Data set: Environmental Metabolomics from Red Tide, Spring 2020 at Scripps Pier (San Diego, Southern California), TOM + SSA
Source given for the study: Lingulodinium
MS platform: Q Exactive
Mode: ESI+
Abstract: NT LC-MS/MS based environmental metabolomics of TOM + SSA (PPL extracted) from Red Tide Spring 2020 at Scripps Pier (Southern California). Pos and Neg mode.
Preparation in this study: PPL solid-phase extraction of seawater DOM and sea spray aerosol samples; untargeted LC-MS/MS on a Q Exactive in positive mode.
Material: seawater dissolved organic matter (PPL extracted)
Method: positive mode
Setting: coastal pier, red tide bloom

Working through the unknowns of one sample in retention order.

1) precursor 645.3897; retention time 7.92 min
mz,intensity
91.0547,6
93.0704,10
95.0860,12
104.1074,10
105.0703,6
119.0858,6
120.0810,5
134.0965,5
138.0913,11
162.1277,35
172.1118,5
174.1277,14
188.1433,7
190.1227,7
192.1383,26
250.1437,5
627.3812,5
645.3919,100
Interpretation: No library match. Tentative formulas, best first: C39H53N2O6+ (100% of fragment height). Top candidate: [M+H]+ of C39H52N2O6. Under C39H53N2O6+: peaks explained: 627.3812 C39H51N2O5+, 250.1437 C14H20NO3+, 192.1383 C12H18NO+, 190.1227 C12H16NO+, 188.1433 C13H18N+, 174.1277 C12H16N+, 172.1118 C12H14N+, 162.1277 C11H16N+, 138.0913 C8H12NO+, 134.0965 C9H12N+, 119.0858 C9H11+, 105.0703 C8H9+, 104.1074 C5H14NO+, 95.0860 C7H11+, 93.0704 C7H9+, 91.0547 C7H7+. Precursor loses H2O to 627.3812.

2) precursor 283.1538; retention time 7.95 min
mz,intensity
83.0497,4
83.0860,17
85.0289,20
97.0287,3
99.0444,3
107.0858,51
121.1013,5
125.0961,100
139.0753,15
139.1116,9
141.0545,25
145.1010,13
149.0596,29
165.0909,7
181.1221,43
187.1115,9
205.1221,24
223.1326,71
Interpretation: Ion C15H23O5+, likely [M+H]+ of C15H22O5; structure open. (p = 0.89).
Peak assignments: 223.1326 C13H19O3+; 205.1221 C13H17O2+; 187.1115 C13H15O+; 181.1221 C11H17O2+; 165.0909 C10H13O2+; 149.0596 C9H9O2+; 145.1010 C11H13+; 141.0545 C7H9O3+; 139.1116 C9H15O+; 139.0753 C8H11O2+; 125.0961 C8H13O+; 121.1013 C9H13+; 107.0858 C8H11+; 85.0289 C4H5O2+; 83.0860 C6H11+; 83.0497 C5H7O+

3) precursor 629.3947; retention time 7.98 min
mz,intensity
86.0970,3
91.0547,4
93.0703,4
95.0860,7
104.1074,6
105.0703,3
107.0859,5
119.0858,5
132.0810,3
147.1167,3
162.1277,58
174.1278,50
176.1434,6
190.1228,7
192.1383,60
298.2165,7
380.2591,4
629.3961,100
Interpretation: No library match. Tentative formulas, best first: C39H53N2O5+ (94% of fragment height). Small ions: 174.1278 C12H16N+, 162.1277 C11H16N+, 119.0858 C9H11+, 107.0859 C8H11+, 105.0703 C8H9+, 104.1074 C5H14NO+, 95.0860 C7H11+, 93.0703 C7H9+, 91.0547 C7H7+, 86.0970 C5H12N+.

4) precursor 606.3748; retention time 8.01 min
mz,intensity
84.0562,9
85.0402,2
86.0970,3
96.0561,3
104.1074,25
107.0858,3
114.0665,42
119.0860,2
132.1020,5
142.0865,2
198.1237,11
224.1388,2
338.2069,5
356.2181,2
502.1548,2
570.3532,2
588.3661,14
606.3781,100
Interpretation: Tentative composition C32H52N3O8+. (p = 0.61).
Peak assignments: 606.3781 C32H52N3O8+ (precursor); 588.3661 C32H50N3O7+; 570.3532 C32H48N3O6+; 356.2181 C17H30N3O5+; 338.2069 C17H28N3O4+; 198.1237 C9H16N3O2+; 142.0865 C7H12NO2+; 132.1020 C6H14NO2+; 114.0665 C4H8N3O+; 107.0858 C8H11+; 104.1074 C5H14NO+; 96.0561 C4H6N3+; 86.0970 C5H12N+; 85.0402 C3H5N2O+; 84.0562 C3H6N3+

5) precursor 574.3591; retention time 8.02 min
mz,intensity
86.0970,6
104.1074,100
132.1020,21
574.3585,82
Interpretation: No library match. Tentative formulas, best first: C29H52NO10+ (93% of fragment height). Small ions: 132.1020 C6H14NO2+, 104.1074 C5H14NO+, 86.0970 C5H12N+.

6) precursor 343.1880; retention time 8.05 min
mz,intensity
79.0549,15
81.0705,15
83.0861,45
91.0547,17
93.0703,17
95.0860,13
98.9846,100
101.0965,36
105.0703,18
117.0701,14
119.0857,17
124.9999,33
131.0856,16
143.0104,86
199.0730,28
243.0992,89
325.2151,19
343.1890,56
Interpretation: Tentatively bis(2-butoxyethyl) 2-hydroxyethyl phosphate, CCCCOCCOP(=O)(OCCO)OCCOCCCC (C14H31O7P, [M+H]+). Class: Organic phosphoric acids and derivatives. (p = 0.56).
Possible structures for C14H31O7P [M+H]+ (probability): bis(2-butoxyethyl) 2-hydroxyethyl phosphate, CCCCOCCOP(=O)(OCCO)OCCOCCCC: 0.56; CCCCOCCOCCOP(=O)(O)OCCOCCCC (in silico): 0.05; something else: 0.39
Peak assignments: 343.1890 C14H32O7P+ (precursor); 243.0992 C8H20O6P+; 199.0730 C6H16O5P+; 143.0104 C2H8O5P+; 131.0856 C10H11+; 124.9999 C2H6O4P+; 119.0857 C9H11+; 117.0701 C9H9+; 105.0703 C8H9+; 101.0965 C6H13O+; 98.9846 H4O4P+; 95.0860 C7H11+; 93.0703 C7H9+; 91.0547 C7H7+; 83.0861 C6H11+; 81.0705 C6H9+; 79.0549 C6H7+

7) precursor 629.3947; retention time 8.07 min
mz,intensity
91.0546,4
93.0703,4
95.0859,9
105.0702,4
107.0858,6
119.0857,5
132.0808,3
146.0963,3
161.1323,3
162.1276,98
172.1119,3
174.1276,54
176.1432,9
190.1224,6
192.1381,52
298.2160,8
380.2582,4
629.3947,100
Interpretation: Tentative composition C36H55N2O7+. What was isolated is the M+2 isotope of that ion. (p = 0.50)

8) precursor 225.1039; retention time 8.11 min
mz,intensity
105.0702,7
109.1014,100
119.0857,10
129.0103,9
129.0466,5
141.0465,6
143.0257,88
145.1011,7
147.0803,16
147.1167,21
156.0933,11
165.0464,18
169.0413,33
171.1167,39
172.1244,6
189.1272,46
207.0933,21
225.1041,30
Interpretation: Ion C13H18ClO+, likely [M+H]+ of C13H17ClO; structure open. (p = 0.79).
Peak assignments: 225.1041 C13H18ClO+ (precursor); 207.0933 C13H16Cl+; 189.1272 C13H17O+; 171.1167 C13H15+; 169.0413 C9H10ClO+; 165.0464 C10H10Cl+; 147.1167 C11H15+; 147.0803 C10H11O+; 145.1011 C11H13+; 143.0257 C7H8ClO+; 141.0465 C8H10Cl+; 129.0466 C7H10Cl+; 129.0103 C6H6ClO+; 119.0857 C9H11+; 109.1014 C8H13+; 105.0702 C8H9+

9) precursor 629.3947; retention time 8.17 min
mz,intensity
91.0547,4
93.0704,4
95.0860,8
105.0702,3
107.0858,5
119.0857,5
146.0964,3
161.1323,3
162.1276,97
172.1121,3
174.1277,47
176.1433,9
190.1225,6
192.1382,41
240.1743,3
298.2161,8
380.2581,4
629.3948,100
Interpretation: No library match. Tentative formulas, best first: C39H53N2O5+ (97% of fragment height). Small ions: 174.1277 C12H16N+, 162.1276 C11H16N+, 119.0857 C9H11+, 107.0858 C8H11+, 95.0860 C7H11+.

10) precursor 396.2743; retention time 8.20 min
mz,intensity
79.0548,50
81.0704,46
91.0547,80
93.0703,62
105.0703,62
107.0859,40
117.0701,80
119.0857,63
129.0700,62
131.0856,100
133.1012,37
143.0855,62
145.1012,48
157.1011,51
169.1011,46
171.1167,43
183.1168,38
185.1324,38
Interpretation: Ion C22H38NO5+, likely [M+NH4]+ of C22H34O5; structure open. (p = 0.90).
Peak assignments: 185.1324 C14H17+; 183.1168 C14H15+; 171.1167 C13H15+; 169.1011 C13H13+; 157.1011 C12H13+; 145.1012 C11H13+; 143.0855 C11H11+; 133.1012 C10H13+; 131.0856 C10H11+; 129.0700 C10H9+; 119.0857 C9H11+; 117.0701 C9H9+; 107.0859 C8H11+; 105.0703 C8H9+; 93.0703 C7H9+; 91.0547 C7H7+; 81.0704 C6H9+; 79.0548 C6H7+

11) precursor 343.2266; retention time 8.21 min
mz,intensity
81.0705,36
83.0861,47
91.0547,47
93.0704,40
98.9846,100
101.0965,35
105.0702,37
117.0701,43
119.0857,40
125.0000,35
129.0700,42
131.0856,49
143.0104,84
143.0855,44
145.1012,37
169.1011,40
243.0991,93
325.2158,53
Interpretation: The ion is C22H31O3+. (p = 1.00).
Peak assignments: 325.2158 C22H29O2+; 169.1011 C13H13+; 145.1012 C11H13+; 143.0855 C11H11+; 131.0856 C10H11+; 129.0700 C10H9+; 119.0857 C9H11+; 117.0701 C9H9+; 105.0702 C8H9+; 101.0965 C6H13O+; 93.0704 C7H9+; 91.0547 C7H7+; 83.0861 C6H11+; 81.0705 C6H9+

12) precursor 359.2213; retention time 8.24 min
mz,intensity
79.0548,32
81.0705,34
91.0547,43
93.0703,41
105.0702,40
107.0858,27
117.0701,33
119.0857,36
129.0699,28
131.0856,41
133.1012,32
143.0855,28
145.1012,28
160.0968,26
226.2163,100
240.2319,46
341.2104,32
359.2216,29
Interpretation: Ion C22H31O4+, likely [M+H]+ of C22H30O4; structure open. (p = 0.93).
Possible structures for C22H30O4 [M+H]+ (probability): Canrenoic acid, CC12CCC(=O)C=C1C=CC1C2CCC2(C)C1CCC2(O)CCC(=O)O: 0.23; 13-epi-13-J4-NeuroP, CCC1C(=O)C=CC1C=CC(O)CC=CCC=CCC=CCCC(=O)O: 0.04; something else: 0.73
Peak assignments: 359.2216 C22H31O4+ (precursor); 341.2104 C22H29O3+; 145.1012 C11H13+; 143.0855 C11H11+; 133.1012 C10H13+; 131.0856 C10H11+; 129.0699 C10H9+; 119.0857 C9H11+; 117.0701 C9H9+; 107.0858 C8H11+; 105.0702 C8H9+; 93.0703 C7H9+; 91.0547 C7H7+; 81.0705 C6H9+; 79.0548 C6H7+

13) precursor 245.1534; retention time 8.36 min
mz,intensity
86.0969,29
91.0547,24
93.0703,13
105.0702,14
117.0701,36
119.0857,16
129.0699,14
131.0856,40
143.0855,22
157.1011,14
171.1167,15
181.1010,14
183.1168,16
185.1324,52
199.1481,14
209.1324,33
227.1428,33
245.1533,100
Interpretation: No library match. No formula scored well. Precursor loses H2O to 227.1428, 2 H2O to 209.1324, CH2O2 to 199.1481, C2H4O2 to 185.1324. Small ions: 171.1167 C13H15+, 157.1011 C12H13+, 143.0855 C11H11+, 131.0856 C10H11+, 129.0699 C10H9+, 119.0857 C9H11+, 117.0701 C9H9+, 105.0702 C8H9+, 93.0703 C7H9+, 91.0547 C7H7+, 86.0969 C5H12N+.

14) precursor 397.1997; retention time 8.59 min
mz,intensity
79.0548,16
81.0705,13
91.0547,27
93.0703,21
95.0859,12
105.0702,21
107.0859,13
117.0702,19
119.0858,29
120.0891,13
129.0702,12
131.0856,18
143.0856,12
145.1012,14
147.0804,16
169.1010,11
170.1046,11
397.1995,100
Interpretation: Ion C22H30NaO5+, likely [M+Na]+ of C22H30O5; structure open. (p = 0.78).
Peak assignments: 397.1995 C22H30NaO5+ (precursor); 169.1010 C13H13+; 147.0804 C10H11O+; 145.1012 C11H13+; 143.0856 C11H11+; 131.0856 C10H11+; 129.0702 C10H9+; 119.0858 C9H11+; 117.0702 C9H9+; 107.0859 C8H11+; 105.0702 C8H9+; 95.0859 C7H11+; 93.0703 C7H9+; 91.0547 C7H7+; 81.0705 C6H9+; 79.0548 C6H7+

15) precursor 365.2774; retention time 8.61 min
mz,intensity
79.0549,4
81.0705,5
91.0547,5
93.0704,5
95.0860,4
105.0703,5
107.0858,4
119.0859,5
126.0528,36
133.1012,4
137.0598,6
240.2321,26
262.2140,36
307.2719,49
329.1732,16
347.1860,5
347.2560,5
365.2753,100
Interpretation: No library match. No formula scored well. Small ions: 137.0598 C8H9O2+, 133.1012 C10H13+, 119.0859 C9H11+, 107.0858 C8H11+, 105.0703 C8H9+, 95.0860 C7H11+, 93.0704 C7H9+, 91.0547 C7H7+.
